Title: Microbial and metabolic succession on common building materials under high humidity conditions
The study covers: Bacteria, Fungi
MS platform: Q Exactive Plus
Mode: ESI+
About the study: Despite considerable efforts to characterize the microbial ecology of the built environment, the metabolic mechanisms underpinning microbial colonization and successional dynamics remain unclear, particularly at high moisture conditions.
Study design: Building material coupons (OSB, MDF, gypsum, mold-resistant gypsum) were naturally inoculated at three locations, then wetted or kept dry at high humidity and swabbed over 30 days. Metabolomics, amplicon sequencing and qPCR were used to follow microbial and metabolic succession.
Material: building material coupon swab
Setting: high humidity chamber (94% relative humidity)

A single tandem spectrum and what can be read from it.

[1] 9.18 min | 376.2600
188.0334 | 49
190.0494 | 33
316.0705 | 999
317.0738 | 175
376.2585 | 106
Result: Ion formula probably C21H34N3O3+. This scan alone may not settle the call. Some main peaks are unassigned, so the spectrum may be mixed.
